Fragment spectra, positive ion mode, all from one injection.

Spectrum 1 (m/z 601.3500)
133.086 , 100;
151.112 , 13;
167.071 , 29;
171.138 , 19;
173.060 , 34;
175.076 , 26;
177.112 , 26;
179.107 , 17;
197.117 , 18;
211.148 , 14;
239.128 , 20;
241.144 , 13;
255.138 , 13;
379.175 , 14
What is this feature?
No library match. Formula: undetermined. RT = 15.9 min

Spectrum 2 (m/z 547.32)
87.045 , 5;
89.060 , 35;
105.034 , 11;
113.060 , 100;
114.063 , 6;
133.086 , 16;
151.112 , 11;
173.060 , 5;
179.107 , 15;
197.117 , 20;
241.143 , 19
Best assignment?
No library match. Formula: undetermined. By mass alone: 113.060 C6H9O2+, 89.060 C4H9O2+. RT = 15.9 min

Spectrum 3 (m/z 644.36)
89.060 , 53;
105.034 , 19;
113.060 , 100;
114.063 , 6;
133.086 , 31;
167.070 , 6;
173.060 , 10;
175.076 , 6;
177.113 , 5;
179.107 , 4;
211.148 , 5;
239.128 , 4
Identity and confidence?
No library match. Formula: undetermined. By mass alone: 113.060 C6H9O2+, 89.060 C4H9O2+. RT = 15.9 min

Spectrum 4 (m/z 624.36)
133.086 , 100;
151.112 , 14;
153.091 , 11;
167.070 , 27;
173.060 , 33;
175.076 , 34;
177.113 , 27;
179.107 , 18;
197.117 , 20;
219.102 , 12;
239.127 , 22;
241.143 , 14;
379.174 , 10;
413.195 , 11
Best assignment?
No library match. Formula: undetermined. RT = 15.9 min

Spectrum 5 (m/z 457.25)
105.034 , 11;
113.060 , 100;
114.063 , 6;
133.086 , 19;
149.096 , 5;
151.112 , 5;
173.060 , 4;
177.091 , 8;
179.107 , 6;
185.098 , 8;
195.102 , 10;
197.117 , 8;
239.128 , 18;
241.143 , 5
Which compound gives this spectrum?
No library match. Formula: undetermined. By mass alone: 113.060 C6H9O2+. RT = 15.9 min

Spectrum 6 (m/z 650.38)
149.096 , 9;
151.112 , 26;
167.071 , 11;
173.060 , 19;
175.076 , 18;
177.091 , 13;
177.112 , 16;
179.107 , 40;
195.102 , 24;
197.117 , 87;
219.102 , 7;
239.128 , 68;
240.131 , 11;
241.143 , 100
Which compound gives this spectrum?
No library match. Formula: undetermined. RT = 15.9 min

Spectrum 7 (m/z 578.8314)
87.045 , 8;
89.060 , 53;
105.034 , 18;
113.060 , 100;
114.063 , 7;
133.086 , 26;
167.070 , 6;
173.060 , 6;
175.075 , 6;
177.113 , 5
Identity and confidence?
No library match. Formula: undetermined. By mass alone: 113.060 C6H9O2+, 89.060 C4H9O2+, 87.045 C4H7O2+. RT = 15.9 min

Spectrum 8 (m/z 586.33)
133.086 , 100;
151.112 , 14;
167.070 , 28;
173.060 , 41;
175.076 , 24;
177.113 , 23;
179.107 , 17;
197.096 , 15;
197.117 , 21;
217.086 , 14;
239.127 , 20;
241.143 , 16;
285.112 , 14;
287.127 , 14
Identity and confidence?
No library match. Formula: undetermined. RT = 16.0 min

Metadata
Species: Theonella swinhoei
Mass spectrometer: Q Exactive
Study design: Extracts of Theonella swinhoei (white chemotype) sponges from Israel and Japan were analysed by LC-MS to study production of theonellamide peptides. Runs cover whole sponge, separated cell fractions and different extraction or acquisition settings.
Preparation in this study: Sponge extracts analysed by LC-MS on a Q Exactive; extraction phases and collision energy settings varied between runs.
Title: Theonella swinhoei (white chemotype)
